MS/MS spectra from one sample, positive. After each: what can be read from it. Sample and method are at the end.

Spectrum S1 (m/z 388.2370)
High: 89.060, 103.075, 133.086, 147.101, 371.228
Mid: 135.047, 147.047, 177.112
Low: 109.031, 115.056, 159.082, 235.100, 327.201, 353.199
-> Low-mass fragments fit 147.101 C7H15O3+, 133.086 C6H13O3+, 103.075 C5H11O2+, 89.060 C4H9O2+. No formula scored well. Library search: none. The spectrum may be mixed. It comes off at 1.7 min. CE 35.

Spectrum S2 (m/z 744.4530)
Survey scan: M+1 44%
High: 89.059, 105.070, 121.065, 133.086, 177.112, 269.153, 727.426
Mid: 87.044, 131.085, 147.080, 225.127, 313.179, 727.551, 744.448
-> C38H66NO13+; most likely C38H62O13 as [M+NH4]+. No structure assigned. Estimated probability 0.88. It comes off at 1.8 min. CE 35.
Fragment ions: m/z 744.448 precursor; m/z 727.426 C38H63O13+ loss of NH3; m/z 313.179 C20H25O3+; m/z 269.153 C18H21O2+; m/z 225.127 C16H17O+; m/z 177.112 C8H17O4+; m/z 147.080 C10H11O+; m/z 133.086 C6H13O3+; m/z 131.085 C10H11+; m/z 121.065 C8H9O+; m/z 105.070 C8H9+; m/z 89.059 C4H9O2+; m/z 87.044 C4H7O2+

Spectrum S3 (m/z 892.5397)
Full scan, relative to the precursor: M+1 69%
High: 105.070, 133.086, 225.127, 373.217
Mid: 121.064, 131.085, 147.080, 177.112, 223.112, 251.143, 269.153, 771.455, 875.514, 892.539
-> Best ion formula, uncertain: C48H78NO14+. Estimated probability 0.59. It comes off at 1.9 min. CE 35.
Fragment ions: m/z 892.539 precursor; m/z 875.514 C48H75O14+ loss of NH3; m/z 373.217 C26H29O2+; m/z 269.153 C18H21O2+; m/z 251.143 C18H19O+; m/z 225.127 C16H17O+; m/z 223.112 C16H15O+; m/z 147.080 C10H11O+; m/z 131.085 C10H11+; m/z 121.064 C8H9O+; m/z 105.070 C8H9+
Structure candidates for C48H74O14 [M+NH4]+, most likely first: CC(c1ccccc1)c1ccc(OCCOCCOCCOCCOCCOCCOCCOCCOCCOCCOCCOCCOCCO)c(C(C)c2ccccc2)c1: 0.23; none of these: 0.77

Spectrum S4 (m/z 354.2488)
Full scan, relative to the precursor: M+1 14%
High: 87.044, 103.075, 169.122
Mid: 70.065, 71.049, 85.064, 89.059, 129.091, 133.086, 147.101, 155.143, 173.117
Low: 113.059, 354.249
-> C16H36NO7+; most likely C16H32O7 as [M+NH4]+. No structure assigned. Likely class: Organooxygen compounds. A better scan would help confirm this. Estimated probability 0.80. It comes off at 1.8 min. CE 35.
Fragment ions: m/z 354.249 precursor; m/z 173.117 C9H17O3+ loss of C7H19NO4; m/z 169.122 C10H17O2+ loss of C6H19NO5; m/z 155.143 C10H19O+ loss of C6H17NO6; m/z 147.101 C7H15O3+; m/z 133.086 C6H13O3+; m/z 129.091 C7H13O2+; m/z 113.059 C6H9O2+; m/z 103.075 C5H11O2+; m/z 89.059 C4H9O2+; m/z 87.044 C4H7O2+; m/z 85.064 C5H9O+; m/z 71.049 C4H7O+

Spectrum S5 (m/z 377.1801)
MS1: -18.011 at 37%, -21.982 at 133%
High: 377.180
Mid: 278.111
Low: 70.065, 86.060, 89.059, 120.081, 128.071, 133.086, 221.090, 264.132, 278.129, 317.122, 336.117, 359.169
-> Best ion formula, uncertain: C16H26N4NaO5+. Estimated probability 0.75. It comes off at 1.7 min. CE 35.
Fragment ions: m/z 377.180 precursor; m/z 359.169 C16H24N4NaO4+ loss of H2O; m/z 317.122 C13H18N4NaO4+ loss of C3H8O; m/z 278.111 C11H17N3NaO4+ loss of C5H9NO; m/z 264.132 C11H19N3NaO3+ loss of C5H7NO2; m/z 221.090 C9H14N2NaO3+ loss of C7H12N2O2; m/z 133.086 C6H13O3+; m/z 128.071 C6H10NO2+; m/z 120.081 C8H10N+; m/z 89.059 C4H9O2+; m/z 86.060 C4H8NO+; m/z 70.065 C4H8N+

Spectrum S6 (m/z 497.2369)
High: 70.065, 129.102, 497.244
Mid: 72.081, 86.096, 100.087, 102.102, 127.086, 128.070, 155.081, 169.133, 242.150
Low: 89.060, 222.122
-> Low-mass fragments fit 169.133 C9H17N2O+, 155.081 C7H11N2O2+, 129.102 C6H13N2O+, 128.070 C6H10NO2+, 127.086 C6H11N2O+, 102.102 C4H12N3+, 100.087 C4H10N3+, 89.060 C4H9O2+, 86.096 C5H12N+, 72.081 C4H10N+, 70.065 C4H8N+. No formula scored well. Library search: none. The spectrum may be mixed. It comes off at 1.7 min. CE 35.

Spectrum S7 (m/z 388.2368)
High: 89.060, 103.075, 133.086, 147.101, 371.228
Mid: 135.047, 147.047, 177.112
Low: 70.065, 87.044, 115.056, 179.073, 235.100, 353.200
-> Low-mass fragments fit 147.101 C7H15O3+, 133.086 C6H13O3+, 103.075 C5H11O2+, 89.060 C4H9O2+, 87.044 C4H7O2+, 70.065 C4H8N+. No formula scored well. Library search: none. The spectrum may be mixed. It comes off at 1.8 min. CE 35.

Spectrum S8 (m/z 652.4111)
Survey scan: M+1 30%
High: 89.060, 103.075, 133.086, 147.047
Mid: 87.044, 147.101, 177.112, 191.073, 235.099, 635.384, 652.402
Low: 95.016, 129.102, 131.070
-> Best ion formula, uncertain: C28H62NO15+. Estimated probability 0.71. It comes off at 1.7 min. CE 35.
Fragment ions: m/z 635.384 C28H59O15+ loss of NH3; m/z 191.073 C14H9N+•; m/z 177.112 C8H17O4+; m/z 147.101 C7H15O3+; m/z 133.086 C6H13O3+; m/z 131.070 C6H11O3+; m/z 103.075 C5H11O2+; m/z 89.060 C4H9O2+; m/z 87.044 C4H7O2+

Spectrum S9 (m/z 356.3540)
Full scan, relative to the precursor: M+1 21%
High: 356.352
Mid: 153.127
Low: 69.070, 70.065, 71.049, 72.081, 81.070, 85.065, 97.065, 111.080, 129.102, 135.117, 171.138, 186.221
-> Low-mass fragments fit 171.138 C10H19O2+, 153.127 C10H17O+, 135.117 C10H15+, 129.102 C6H13N2O+, 111.080 C7H11O+, 97.065 C6H9O+, 85.065 C5H9O+, 81.070 C6H9+, 72.081 C4H10N+, 71.049 C4H7O+, 70.065 C4H8N+, 69.070 C5H9+. No formula scored well. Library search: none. It comes off at 1.8 min. CE 35.

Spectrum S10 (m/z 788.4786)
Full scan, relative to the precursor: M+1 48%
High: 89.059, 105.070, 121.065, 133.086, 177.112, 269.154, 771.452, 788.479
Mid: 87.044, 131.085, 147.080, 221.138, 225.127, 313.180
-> C40H70NO14+; most likely C40H66O14 as [M+NH4]+. No structure assigned. Estimated probability 0.78. It comes off at 1.9 min. CE 35.
Fragment ions: m/z 788.479 precursor; m/z 771.452 C40H67O14+ loss of NH3; m/z 313.180 C20H25O3+; m/z 269.154 C18H21O2+; m/z 225.127 C16H17O+; m/z 221.138 C10H21O5+; m/z 177.112 C8H17O4+; m/z 147.080 C10H11O+; m/z 133.086 C6H13O3+; m/z 131.085 C10H11+; m/z 121.065 C8H9O+; m/z 105.070 C8H9+; m/z 89.059 C4H9O2+; m/z 87.044 C4H7O2+

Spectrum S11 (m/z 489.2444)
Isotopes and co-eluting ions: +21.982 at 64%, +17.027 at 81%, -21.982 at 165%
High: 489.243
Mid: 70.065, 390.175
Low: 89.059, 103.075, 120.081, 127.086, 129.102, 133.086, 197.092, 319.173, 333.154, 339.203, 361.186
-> Formula candidates: C22H37N2O10+ (96% of fragment height). If C22H37N2O10+: peaks explained: 390.175 C17H28NO9+, 333.154 C15H25O8+, 319.173 C15H27O7+, 197.092 C9H13N2O3+, 133.086 C6H13O3+, 129.102 C6H13N2O+, 127.086 C6H11N2O+, 120.081 C8H10N+, 103.075 C5H11O2+, 89.059 C4H9O2+, 70.065 C4H8N+. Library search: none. It comes off at 1.7 min. CE 35.

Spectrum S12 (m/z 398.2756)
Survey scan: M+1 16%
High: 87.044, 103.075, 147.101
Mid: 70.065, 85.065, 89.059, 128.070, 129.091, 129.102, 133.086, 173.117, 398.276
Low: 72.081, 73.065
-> [M+NH4]+ of C18H36O8; best candidate, uncertain: C=CCOCCOCCOCCOCCOCCOCCOCCOC. Likely class: Organooxygen compounds. Estimated probability 0.67. It comes off at 1.8 min. CE 35.
Fragment ions: m/z 398.276 precursor; m/z 173.117 C9H17O3+; m/z 147.101 C7H15O3+; m/z 133.086 C6H13O3+; m/z 129.091 C7H13O2+; m/z 103.075 C5H11O2+; m/z 89.059 C4H9O2+; m/z 87.044 C4H7O2+; m/z 85.065 C5H9O+; m/z 73.065 C4H9O+
Structure candidates for C18H36O8 [M+NH4]+, most likely first: C=CCOCCOCCOCCOCCOCCOCCOCCOC: 0.67; none of these: 0.33

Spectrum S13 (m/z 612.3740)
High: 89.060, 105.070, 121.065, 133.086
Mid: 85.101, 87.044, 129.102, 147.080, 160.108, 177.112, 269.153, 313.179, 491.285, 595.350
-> C32H54NO10+; most likely C32H50O10 as [M+NH4]+. No structure assigned. Estimated probability 0.87. The spectrum may be mixed. It comes off at 1.8 min. CE 35.
Fragment ions: m/z 491.285 C24H43O10+ loss of C8H11N; m/z 313.179 C20H25O3+; m/z 269.153 C18H21O2+; m/z 177.112 C8H17O4+; m/z 147.080 C10H11O+; m/z 133.086 C6H13O3+; m/z 121.065 C8H9O+; m/z 105.070 C8H9+; m/z 89.060 C4H9O2+; m/z 87.044 C4H7O2+; m/z 85.101 C6H13+
Structure candidates for C32H50O10 [M+NH4]+, most likely first: CC(c1ccccc1)c1ccc(OCCOCCOCCOCCOCCOCCOCCOCCOCCO)cc1 (in silico): 0.09; OCCOCCOCCOCCOCCOCCOCCOCCOCCOc1ccccc1CCc1ccccc1 (in silico): 0.03; none of these: 0.88

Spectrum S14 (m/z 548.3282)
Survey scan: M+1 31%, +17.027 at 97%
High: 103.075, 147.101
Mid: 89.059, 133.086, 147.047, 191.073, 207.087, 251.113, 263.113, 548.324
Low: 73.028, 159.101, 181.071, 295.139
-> Best ion formula, uncertain: C23H50NO13+. The call may need more than this one scan. Estimated probability 0.60. It comes off at 1.8 min. CE 35.
Fragment ions: m/z 548.324 precursor; m/z 295.139 C12H23O8+; m/z 263.113 C11H19O7+; m/z 251.113 C10H19O7+; m/z 207.087 C8H15O6+; m/z 191.073 C14H9N+•; m/z 181.071 C6H13O6+; m/z 159.101 C8H15O3+; m/z 147.101 C7H15O3+; m/z 133.086 C6H13O3+; m/z 103.075 C5H11O2+; m/z 89.059 C4H9O2+; m/z 73.028 C3H5O2+
Structure candidates for C23H46O13 [M+NH4]+, most likely first: O=COCCOCCOCCOCCOCCOCCOCCOCCOCCOCCOCCO (in silico): 0.11; none of these: 0.89

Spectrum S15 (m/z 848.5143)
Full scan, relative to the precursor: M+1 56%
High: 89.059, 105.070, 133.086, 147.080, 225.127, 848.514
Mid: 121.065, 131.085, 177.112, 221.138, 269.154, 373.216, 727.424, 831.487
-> Best ion formula, uncertain: C46H74NO13+. Estimated probability 0.56. It comes off at 1.9 min. CE 35.
Fragment ions: m/z 848.514 precursor; m/z 831.487 C46H71O13+ loss of NH3; m/z 727.424 C38H63O13+ loss of C8H11N; m/z 373.216 C26H29O2+; m/z 269.154 C18H21O2+; m/z 225.127 C16H17O+; m/z 147.080 C10H11O+; m/z 131.085 C10H11+; m/z 121.065 C8H9O+; m/z 105.070 C8H9+

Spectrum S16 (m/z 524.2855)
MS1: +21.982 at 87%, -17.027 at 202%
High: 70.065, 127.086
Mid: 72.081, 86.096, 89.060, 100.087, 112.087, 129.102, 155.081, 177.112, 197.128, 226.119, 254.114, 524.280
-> Low-mass fragments fit 155.081 C7H11N2O2+, 129.102 C6H13N2O+, 127.086 C6H11N2O+, 112.087 C5H10N3+, 100.087 C4H10N3+, 89.060 C4H9O2+, 86.096 C5H12N+, 72.081 C4H10N+, 70.065 C4H8N+. No formula scored well. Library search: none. It comes off at 1.7 min. CE 35.

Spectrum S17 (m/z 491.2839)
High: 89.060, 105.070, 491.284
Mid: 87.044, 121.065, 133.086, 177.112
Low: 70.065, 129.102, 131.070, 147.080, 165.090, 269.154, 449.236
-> [M+Na]+ of C22H44O10; best candidate, uncertain: C=CCOCCOCCOCCOCCOCCOCCOCCOCCOCCOC. Likely class: Organooxygen compounds. Another ion of the same compound would help confirm this. Estimated probability 0.53. It comes off at 1.8 min. CE 35.
Fragment ions: m/z 491.284 precursor; m/z 449.236 C19H38NaO10+ loss of C3H6; m/z 269.154 C18H21O2+; m/z 177.112 C8H17O4+; m/z 165.090 C10H13O2+; m/z 147.080 C10H11O+; m/z 133.086 C6H13O3+; m/z 131.070 C6H11O3+; m/z 121.065 C8H9O+; m/z 105.070 C8H9+; m/z 89.060 C4H9O2+; m/z 87.044 C4H7O2+

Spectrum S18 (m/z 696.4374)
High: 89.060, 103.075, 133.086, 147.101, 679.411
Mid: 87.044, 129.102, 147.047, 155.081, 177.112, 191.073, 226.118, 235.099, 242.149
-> [M+NH4]+ of C30H62O16, probably HO-PEG15-OH, OCCOCCOCCOCCOCCOCCOCCOCCOCCOCCOCCOCCOCCOCCOCCO. Estimated probability 0.84. The spectrum may be mixed. It comes off at 1.7 min. CE 35.
Fragment ions: m/z 679.411 C30H63O16+ loss of NH3; m/z 235.099 C16H13NO+•; m/z 191.073 C14H9N+•; m/z 177.112 C8H17O4+ from *CCOCCOCCOCCO; m/z 147.101 C7H15O3+; m/z 133.086 C6H13O3+ from *CCOCCOCCO; m/z 103.075 C5H11O2+; m/z 89.060 C4H9O2+ from *CCOCCO; m/z 87.044 C4H7O2+
Structure candidates for C30H62O16 [M+NH4]+, most likely first: HO-PEG15-OH, OCCOCCOCCOCCOCCOCCOCCOCCOCCOCCOCCOCCOCCOCCOCCO: 0.84; none of these: 0.16

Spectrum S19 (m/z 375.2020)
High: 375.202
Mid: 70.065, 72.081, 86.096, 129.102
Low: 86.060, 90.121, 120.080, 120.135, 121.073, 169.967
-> Low-mass fragments fit 129.102 C6H13N2O+, 120.080 C8H10N+, 86.096 C5H12N+, 86.060 C4H8NO+, 72.081 C4H10N+, 70.065 C4H8N+. No formula scored well. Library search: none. The spectrum may be mixed. It comes off at 1.8 min. CE 35.

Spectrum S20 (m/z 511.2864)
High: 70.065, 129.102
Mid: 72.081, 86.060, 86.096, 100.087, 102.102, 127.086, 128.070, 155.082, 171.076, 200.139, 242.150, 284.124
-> Low-mass fragments fit 171.076 C7H11N2O3+, 155.082 C7H11N2O2+, 129.102 C6H13N2O+, 128.070 C6H10NO2+, 127.086 C6H11N2O+, 102.102 C4H12N3+, 100.087 C4H10N3+, 86.096 C5H12N+, 86.060 C4H8NO+, 72.081 C4H10N+, 70.065 C4H8N+. Formula candidates: C23H39N6O7+ (100% of fragment height). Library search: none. The spectrum may be mixed. It comes off at 1.7 min. CE 35.

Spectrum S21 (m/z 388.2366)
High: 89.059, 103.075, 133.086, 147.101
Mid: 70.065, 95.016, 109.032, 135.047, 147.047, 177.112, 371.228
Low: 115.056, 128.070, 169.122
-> Low-mass fragments fit 169.122 C10H17O2+, 147.101 C7H15O3+, 133.086 C6H13O3+, 128.070 C6H10NO2+, 103.075 C5H11O2+, 89.059 C4H9O2+, 70.065 C4H8N+. No formula scored well. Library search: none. The spectrum may be mixed. It comes off at 1.8 min. CE 35.

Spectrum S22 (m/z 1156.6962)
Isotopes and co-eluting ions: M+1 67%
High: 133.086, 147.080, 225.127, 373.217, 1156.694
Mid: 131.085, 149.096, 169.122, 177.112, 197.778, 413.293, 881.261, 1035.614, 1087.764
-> Low-mass fragments fit 169.122 C10H17O2+, 149.096 C10H13O+, 133.086 C6H13O3+, 131.085 C10H11+. No formula scored well. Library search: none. It comes off at 1.8 min. CE 35.

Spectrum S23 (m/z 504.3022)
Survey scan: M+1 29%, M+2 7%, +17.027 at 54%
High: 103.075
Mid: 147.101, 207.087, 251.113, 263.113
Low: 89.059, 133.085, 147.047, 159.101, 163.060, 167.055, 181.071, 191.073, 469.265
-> Low-mass fragments fit 147.101 C7H15O3+, 103.075 C5H11O2+, 89.059 C4H9O2+. No formula scored well. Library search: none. It comes off at 1.9 min. CE 35.

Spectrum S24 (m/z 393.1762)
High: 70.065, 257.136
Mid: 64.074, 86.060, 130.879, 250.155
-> Best ion formula, uncertain: C18H25N4O6+. A better scan would help confirm this. Estimated probability 0.70. The spectrum may be mixed. It comes off at 1.8 min. CE 35.
Fragment ions: m/z 257.136 C11H19N3O4+•; m/z 250.155 C13H20N3O2+ loss of C5H5NO4; m/z 86.060 C4H8NO+; m/z 70.065 C4H8N+

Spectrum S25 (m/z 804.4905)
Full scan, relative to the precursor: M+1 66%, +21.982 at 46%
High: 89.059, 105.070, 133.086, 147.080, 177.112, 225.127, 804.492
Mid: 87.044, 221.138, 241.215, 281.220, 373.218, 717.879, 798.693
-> C44H70NO12+; most likely C44H66O12 as [M+NH4]+. No structure assigned. A better scan would help confirm this. Estimated probability 0.80. It comes off at 1.8 min. CE 35.
Fragment ions: m/z 804.492 precursor; m/z 241.215 C15H29O2+; m/z 225.127 C16H17O+; m/z 147.080 C10H11O+; m/z 105.070 C8H9+; m/z 87.044 C4H7O2+

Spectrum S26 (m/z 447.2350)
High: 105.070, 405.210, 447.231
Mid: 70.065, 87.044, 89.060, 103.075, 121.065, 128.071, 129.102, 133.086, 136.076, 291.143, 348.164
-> Best ion formula, uncertain: C21H31N6O5+. The call may need more than this one scan. Estimated probability 0.76. The spectrum may be mixed. It comes off at 1.7 min. CE 35.
Fragment ions: m/z 447.231 precursor; m/z 136.076 C8H10NO+; m/z 129.102 C6H13N2O+; m/z 128.071 C6H10NO2+; m/z 121.065 C8H9O+; m/z 105.070 C8H9+; m/z 103.075 C5H11O2+; m/z 87.044 C4H7O2+; m/z 70.065 C4H8N+
Structure candidates for C21H30N6O5 [M+H]+, most likely first: NCCCCC(N)C(=O)NC(Cc1cnc[nH]1)C(=O)NC(Cc1ccc(O)cc1)C(=O)O: 0.51; none of these: 0.49

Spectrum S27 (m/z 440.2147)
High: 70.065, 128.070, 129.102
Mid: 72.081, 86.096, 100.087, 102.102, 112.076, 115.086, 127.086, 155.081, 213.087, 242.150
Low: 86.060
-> Low-mass fragments fit 155.081 C7H11N2O2+, 129.102 C6H13N2O+, 128.070 C6H10NO2+, 127.086 C6H11N2O+, 115.086 C5H11N2O+, 112.076 C6H10NO+, 102.102 C4H12N3+, 100.087 C4H10N3+, 86.096 C5H12N+, 86.060 C4H8NO+, 72.081 C4H10N+, 70.065 C4H8N+. No formula scored well. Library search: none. The spectrum may be mixed. It comes off at 1.7 min. CE 35.

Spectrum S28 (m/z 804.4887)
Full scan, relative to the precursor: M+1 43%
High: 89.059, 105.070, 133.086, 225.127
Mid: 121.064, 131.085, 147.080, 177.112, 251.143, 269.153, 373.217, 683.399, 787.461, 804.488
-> C44H70NO12+; most likely C44H66O12 as [M+NH4]+. No structure assigned. Estimated probability 0.86. It comes off at 1.9 min. CE 35.
Fragment ions: m/z 804.488 precursor; m/z 787.461 C44H67O12+ loss of NH3; m/z 683.399 C36H59O12+ loss of C8H11N; m/z 373.217 C26H29O2+; m/z 269.153 C18H21O2+; m/z 251.143 C18H19O+; m/z 225.127 C16H17O+; m/z 147.080 C10H11O+; m/z 131.085 C10H11+; m/z 121.064 C8H9O+; m/z 105.070 C8H9+

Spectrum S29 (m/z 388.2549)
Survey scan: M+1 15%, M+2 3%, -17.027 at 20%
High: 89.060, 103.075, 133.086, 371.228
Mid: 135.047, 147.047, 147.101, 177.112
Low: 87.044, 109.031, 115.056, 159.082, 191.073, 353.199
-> [M+NH4]+ of C16H34O9, probably Octaethylene glycol, OCCOCCOCCOCCOCCOCCOCCOCCO. Likely class: Organooxygen compounds. Estimated probability 0.88. It comes off at 1.7 min. CE 35.
Fragment ions: m/z 177.112 C8H17O4+ from *CCOCCOCCOCCO; m/z 147.101 C7H15O3+; m/z 133.086 C6H13O3+ from *CCOCCOCCO; m/z 103.075 C5H11O2+; m/z 89.060 C4H9O2+ from *CCOCCO; m/z 87.044 C4H7O2+
Structure candidates for C16H34O9 [M+NH4]+, most likely first: Octaethylene glycol, OCCOCCOCCOCCOCCOCCOCCOCCO: 0.88; none of these: 0.12

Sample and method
Species: Homo sapiens
MS platform: Obitrap ID-X Tribrid
This injection: material: tibial bone; decomposition stage: Fresh; time: 2-10 days (fresh, pre-placement); clinical group: deceased body donor; method: reversed-phase C18, positive ESI, lipidomics
Dataset: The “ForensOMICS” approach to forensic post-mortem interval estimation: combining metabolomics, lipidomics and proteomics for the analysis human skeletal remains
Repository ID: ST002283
